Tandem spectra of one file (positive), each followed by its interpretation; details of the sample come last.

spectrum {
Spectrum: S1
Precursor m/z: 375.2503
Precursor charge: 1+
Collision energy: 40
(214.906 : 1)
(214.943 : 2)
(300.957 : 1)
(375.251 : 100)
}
Ion formula probably C21H36NaO4+. Another ion of the same compound would help confirm this. RT 542 s.

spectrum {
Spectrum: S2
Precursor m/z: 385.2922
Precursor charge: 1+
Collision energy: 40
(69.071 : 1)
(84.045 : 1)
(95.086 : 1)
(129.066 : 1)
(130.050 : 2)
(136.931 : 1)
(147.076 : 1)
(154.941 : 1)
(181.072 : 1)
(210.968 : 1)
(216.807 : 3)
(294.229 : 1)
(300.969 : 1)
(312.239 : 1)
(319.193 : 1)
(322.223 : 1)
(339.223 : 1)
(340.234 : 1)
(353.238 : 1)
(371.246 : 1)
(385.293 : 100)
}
Fragments with one fitting formula: 147.076 C5H11N2O3+, 130.050 C5H8NO3+, 129.066 C5H9N2O2+, 95.086 C7H11+, 84.045 C4H6NO+, 69.071 C5H9+. RT 542 s.

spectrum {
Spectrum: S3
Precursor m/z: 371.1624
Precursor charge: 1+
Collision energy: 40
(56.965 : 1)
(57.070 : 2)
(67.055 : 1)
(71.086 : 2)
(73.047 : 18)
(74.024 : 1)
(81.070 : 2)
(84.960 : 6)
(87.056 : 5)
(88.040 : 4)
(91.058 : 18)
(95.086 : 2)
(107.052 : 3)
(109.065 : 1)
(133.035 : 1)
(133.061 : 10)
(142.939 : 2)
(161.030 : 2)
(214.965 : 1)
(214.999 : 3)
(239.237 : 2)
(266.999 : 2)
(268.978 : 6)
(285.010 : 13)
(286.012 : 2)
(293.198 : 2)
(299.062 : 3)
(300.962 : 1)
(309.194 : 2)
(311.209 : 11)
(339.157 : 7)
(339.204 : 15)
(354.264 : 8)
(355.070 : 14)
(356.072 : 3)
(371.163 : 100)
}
Fragments with one fitting formula: 109.065 C7H9O+, 95.086 C7H11+, 88.040 C3H6NO2+, 87.056 C3H7N2O+, 81.070 C6H9+, 74.024 C2H4NO2+, 71.086 C5H11+, 67.055 C5H7+, 57.070 C4H9+. RT 543 s.

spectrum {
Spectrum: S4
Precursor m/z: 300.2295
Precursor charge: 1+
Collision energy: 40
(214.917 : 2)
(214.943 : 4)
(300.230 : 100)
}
Composition C18H31NNaO+; not identified further. Another ion of the same compound would help confirm this. RT 543 s.

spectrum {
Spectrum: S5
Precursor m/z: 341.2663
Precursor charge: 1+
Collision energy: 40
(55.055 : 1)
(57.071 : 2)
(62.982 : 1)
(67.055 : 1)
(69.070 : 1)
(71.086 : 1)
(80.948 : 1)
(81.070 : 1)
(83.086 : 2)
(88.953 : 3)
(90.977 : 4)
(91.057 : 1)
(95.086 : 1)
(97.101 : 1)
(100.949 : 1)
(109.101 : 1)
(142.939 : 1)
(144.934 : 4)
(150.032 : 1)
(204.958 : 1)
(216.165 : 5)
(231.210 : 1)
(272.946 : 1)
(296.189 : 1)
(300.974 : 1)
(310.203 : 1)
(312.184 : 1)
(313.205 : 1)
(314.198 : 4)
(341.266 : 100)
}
Fragments with one fitting formula: 109.101 C8H13+, 97.101 C7H13+, 95.086 C7H11+, 83.086 C6H11+, 81.070 C6H9+, 71.086 C5H11+, 69.070 C5H9+, 67.055 C5H7+, 57.071 C4H9+, 55.055 C4H7+. RT 543 s.

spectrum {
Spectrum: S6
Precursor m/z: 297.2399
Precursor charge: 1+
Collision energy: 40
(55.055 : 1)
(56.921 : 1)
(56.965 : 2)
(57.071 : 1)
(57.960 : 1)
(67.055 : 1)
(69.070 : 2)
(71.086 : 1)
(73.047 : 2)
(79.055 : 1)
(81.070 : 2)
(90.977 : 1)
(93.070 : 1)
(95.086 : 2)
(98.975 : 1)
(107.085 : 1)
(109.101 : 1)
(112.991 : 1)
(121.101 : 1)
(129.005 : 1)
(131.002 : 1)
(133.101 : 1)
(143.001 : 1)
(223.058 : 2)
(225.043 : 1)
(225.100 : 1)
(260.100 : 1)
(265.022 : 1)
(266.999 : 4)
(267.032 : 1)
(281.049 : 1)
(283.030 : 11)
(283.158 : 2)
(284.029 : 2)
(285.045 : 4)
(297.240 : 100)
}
Fragments with one fitting formula: 95.086 C7H11+, 93.070 C7H9+, 81.070 C6H9+, 79.055 C6H7+, 71.086 C5H11+, 69.070 C5H9+, 67.055 C5H7+, 57.071 C4H9+, 55.055 C4H7+. RT 543 s.

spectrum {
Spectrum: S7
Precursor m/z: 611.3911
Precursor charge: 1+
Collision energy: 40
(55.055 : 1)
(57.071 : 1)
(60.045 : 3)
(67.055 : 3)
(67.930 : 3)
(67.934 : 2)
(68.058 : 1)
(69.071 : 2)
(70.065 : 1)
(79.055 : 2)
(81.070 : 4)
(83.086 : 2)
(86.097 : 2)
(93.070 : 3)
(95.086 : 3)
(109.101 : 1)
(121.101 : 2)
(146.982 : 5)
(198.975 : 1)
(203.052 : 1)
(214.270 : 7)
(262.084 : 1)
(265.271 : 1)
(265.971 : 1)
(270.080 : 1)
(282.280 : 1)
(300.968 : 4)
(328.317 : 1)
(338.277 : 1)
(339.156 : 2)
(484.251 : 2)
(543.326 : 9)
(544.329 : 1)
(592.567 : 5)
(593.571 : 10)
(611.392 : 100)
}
Fragments with one fitting formula: 121.101 C9H13+, 109.101 C8H13+, 95.086 C7H11+, 93.070 C7H9+, 86.097 C5H12N+, 83.086 C6H11+, 81.070 C6H9+, 79.055 C6H7+, 70.065 C4H8N+, 67.055 C5H7+, 60.045 C2H6NO+. RT 543 s.

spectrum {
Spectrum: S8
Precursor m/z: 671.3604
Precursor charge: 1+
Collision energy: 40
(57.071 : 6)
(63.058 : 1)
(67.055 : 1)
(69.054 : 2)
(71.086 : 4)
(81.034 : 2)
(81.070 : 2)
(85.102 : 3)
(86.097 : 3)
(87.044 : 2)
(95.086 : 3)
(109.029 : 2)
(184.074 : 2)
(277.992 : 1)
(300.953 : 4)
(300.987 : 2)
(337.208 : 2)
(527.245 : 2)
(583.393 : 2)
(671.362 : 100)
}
Fragments with one fitting formula: 109.029 C6H5O2+, 95.086 C7H11+, 87.044 C4H7O2+, 86.097 C5H12N+, 85.102 C6H13+, 81.070 C6H9+, 81.034 C5H5O+, 71.086 C5H11+, 67.055 C5H7+, 57.071 C4H9+. RT 543 s.

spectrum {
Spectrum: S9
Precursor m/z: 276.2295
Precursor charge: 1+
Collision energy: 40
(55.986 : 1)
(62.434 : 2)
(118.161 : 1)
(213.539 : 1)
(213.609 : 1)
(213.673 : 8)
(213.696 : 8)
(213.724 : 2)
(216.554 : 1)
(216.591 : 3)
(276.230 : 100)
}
Composition C16H31NNaO+; not identified further. Another ion of the same compound would help confirm this. RT 543 s.

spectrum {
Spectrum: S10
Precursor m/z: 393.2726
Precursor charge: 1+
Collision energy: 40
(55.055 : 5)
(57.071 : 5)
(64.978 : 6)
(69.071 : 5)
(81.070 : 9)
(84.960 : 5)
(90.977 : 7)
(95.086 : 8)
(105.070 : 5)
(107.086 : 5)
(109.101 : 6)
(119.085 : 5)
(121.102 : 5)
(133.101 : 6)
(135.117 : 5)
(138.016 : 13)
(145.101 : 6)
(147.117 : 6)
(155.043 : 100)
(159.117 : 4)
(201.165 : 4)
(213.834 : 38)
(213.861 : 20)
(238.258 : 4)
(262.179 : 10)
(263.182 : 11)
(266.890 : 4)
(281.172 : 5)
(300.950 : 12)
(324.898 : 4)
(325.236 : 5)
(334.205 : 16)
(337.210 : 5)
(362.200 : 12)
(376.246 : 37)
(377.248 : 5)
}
[M+Na]+ of C20H38N2O4; probably 4-amino-2-(hexadecanoylamino)-4-oxobutanoic acid, CCCCCCCCCCCCCCCC(=O)NC(CC(N)=O)C(=O)O or a near isomer. Estimated probability 0.74. The spectrum may be mixed. RT 544 s.
Peaks:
  376.246 C20H35NNaO4+ (loss of NH3)
  337.210 C16H30N2NaO4+ (loss of C4H8)
  325.236 C17H34NaO4+ (loss of C3H4N2)
  262.179 C14H25NNaO2+ (loss of C6H13NO2)
  159.117 C12H15+
  155.043 C4H8N2NaO3+
  147.117 C11H15+
  145.101 C11H13+
  138.016 C4H5NNaO3+
  135.117 C10H15+
  133.101 C10H13+
  121.102 C9H13+
  119.085 C9H11+
  109.101 C8H13+
  107.086 C8H11+
  105.070 C8H9+
  95.086 C7H11+
  81.070 C6H9+
  69.071 C5H9+
  57.071 C4H9+
  55.055 C4H7+
Chance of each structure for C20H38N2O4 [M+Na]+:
  32% 4-amino-2-(hexadecanoylamino)-4-oxobutanoic acid, CCCCCCCCCCCCCCCC(=O)NC(CC(N)=O)C(=O)O
  68% none of these

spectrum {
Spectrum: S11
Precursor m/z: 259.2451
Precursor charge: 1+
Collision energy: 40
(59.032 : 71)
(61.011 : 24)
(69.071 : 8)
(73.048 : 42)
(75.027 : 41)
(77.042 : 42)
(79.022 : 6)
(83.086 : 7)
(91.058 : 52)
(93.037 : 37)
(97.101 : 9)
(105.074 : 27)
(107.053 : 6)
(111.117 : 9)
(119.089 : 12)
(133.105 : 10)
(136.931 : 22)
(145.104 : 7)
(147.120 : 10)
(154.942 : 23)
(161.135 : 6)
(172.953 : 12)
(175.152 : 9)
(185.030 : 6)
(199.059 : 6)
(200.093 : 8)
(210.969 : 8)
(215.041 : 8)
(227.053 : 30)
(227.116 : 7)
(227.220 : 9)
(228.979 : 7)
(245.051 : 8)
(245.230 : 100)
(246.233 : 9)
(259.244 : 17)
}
Unknown. The spectrum may be mixed. RT 544 s.

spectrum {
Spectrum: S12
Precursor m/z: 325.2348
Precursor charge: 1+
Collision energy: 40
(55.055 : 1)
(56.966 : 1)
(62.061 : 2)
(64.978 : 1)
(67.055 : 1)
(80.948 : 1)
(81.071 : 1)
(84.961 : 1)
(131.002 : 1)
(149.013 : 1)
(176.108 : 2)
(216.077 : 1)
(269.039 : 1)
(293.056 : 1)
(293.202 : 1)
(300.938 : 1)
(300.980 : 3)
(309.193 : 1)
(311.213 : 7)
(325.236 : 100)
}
Composition C17H34NaO4+; not identified further. Another ion of the same compound would help confirm this. RT 544 s.

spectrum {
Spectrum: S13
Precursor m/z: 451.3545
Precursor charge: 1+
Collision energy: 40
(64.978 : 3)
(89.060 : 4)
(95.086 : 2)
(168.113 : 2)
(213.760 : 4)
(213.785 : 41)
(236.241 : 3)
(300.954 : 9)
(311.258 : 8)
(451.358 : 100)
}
Composition C29H48NaO2+; not identified further. Another ion of the same compound would help confirm this. RT 544 s.

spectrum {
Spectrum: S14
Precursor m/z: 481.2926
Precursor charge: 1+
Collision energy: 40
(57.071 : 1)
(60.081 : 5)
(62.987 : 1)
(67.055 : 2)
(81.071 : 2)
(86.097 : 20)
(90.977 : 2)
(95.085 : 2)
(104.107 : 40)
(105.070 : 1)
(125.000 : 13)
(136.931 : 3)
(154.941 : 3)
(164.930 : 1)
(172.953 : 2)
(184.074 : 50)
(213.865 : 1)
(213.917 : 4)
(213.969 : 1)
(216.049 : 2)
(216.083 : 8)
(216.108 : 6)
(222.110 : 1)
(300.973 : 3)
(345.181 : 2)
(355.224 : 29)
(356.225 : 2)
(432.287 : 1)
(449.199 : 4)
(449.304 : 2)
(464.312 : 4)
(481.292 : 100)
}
Fragments with one fitting formula: 104.107 C5H14NO+, 86.097 C5H12N+, 60.081 C3H10N+. The spectrum may be mixed. RT 544 s.

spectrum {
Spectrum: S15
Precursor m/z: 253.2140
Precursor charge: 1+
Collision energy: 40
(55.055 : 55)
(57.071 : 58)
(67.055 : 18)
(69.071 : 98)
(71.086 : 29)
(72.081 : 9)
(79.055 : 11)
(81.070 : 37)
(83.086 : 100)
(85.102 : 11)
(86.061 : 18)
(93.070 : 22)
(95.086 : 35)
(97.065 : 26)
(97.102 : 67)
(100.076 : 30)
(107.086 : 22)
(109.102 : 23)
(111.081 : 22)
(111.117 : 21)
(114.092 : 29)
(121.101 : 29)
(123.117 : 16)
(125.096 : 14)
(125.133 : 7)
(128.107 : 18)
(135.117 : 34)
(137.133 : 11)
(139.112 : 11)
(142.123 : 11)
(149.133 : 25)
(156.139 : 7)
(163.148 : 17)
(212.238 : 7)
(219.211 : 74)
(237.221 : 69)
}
Fragments with one fitting formula: 85.102 C6H13+, 71.086 C5H11+, 57.071 C4H9+. RT 544 s.

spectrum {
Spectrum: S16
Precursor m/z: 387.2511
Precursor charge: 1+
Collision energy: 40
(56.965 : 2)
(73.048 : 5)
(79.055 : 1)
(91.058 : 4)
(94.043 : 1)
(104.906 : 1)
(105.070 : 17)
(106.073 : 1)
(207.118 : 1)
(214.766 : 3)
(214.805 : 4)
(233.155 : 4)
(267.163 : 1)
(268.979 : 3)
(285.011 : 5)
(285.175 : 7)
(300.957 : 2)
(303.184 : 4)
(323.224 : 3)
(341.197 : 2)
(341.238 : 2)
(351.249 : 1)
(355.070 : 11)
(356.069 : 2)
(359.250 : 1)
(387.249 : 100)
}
Likely metal adduct ion. Estimated probability 0.97. RT 544 s.

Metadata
Species: Triticum aestivum
Mass spectrometer: Thermo Q Exactive HF-X Orbitrap
Strain: Zhoumai 22
Method: positive polarity, C18
Extract: 80% methanol
Material: grain
This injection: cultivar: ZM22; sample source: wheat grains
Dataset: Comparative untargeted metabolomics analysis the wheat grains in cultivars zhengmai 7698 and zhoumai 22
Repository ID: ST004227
